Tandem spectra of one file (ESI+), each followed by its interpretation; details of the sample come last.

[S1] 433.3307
strong (>30%): 149.0232 [C8H5O3+] 433.3300 [precursor]
medium (5-30%): 57.0726 71.0868 85.1021 [C6H13+] 127.1487 [C9H19+] 141.1622 275.1656 [C17H23O3+] 289.1779 [C18H25O3+]
weak (<5%): 99.1178 [C7H15+] 167.0328 [C8H7O4+] 275.1898 293.1755 [C17H25O4+] 307.1895 [C18H27O4+] 416.2652
Assignment: Ion C27H45O4+, likely [M+H]+ of C27H44O4; structure open. Likely class: Benzene and substituted derivatives. RT = 5.1 min.
Possible structures for C27H44O4 [M+H]+ (probability): 2-O-decyl 1-O-nonyl benzene-1,2-dicarboxylate, CCCCCCCCCCOC(=O)c1ccccc1C(=O)OCCCCCCCCC 30% | CC(C)CCCCCCCOC(=O)c1ccccc1C(=O)OCCCCCCC(C)C 3% | CC(CCCOC(=O)c1ccccc1C(=O)OCCC(C)CC(C)(C)C)CC(C)(C)C (in silico) 3% | not listed 64%

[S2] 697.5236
strong (>30%): 697.5200 [precursor]
medium (5-30%): 514.4601 638.4493 [C34H66NNaO6P+]
weak (<5%): 444.3889 514.4309
Assignment: Ion formula C37H75N2NaO6P+; adduct and structure open. Likely class: Sphingolipids. RT = 5.2 min

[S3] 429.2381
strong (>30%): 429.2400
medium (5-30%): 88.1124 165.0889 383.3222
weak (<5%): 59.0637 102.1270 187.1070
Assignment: Likely siloxane background ion. This scan alone may not settle the call. RT = 5.2 min

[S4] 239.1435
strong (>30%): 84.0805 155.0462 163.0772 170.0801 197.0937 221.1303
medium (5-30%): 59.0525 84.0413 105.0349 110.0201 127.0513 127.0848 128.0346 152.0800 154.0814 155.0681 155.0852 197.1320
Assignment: Neutral losses: C2H2O to 197.1320. Small ions: 155.0852 C12H11+. RT = 5.1 min

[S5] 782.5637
strong (>30%): 782.5594
medium (5-30%): 599.5008 641.4487 723.4963
weak (<5%): 146.9793 184.0720 208.0013 526.3244 575.4914 577.5204 577.5374 597.4858 599.4702 641.4223 641.4915 697.5291 723.4616 724.5174
Assignment: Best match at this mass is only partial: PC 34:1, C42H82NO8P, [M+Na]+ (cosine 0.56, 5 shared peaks). RT = 5.2 min

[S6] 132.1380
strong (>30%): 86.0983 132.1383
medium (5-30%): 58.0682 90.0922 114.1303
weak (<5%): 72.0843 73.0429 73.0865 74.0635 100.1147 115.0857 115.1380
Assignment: Tentative composition C7H18NO+. This scan alone may not settle the call. RT = 5.1 min

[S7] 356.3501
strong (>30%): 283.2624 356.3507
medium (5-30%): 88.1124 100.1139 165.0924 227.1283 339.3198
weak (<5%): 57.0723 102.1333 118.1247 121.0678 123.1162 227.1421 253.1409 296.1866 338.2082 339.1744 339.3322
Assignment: Tentative composition C22H46NO2+. This scan alone may not settle the call. RT = 5.1 min

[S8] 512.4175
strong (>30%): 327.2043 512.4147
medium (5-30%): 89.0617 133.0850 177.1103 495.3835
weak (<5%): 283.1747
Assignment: Tentative composition C26H58NO8+. This scan alone may not settle the call. RT = 5.3 min

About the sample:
Species: Mus musculus
Enos background: +/+
Genotype: db/db
Material: retina
Health: diabetic
Data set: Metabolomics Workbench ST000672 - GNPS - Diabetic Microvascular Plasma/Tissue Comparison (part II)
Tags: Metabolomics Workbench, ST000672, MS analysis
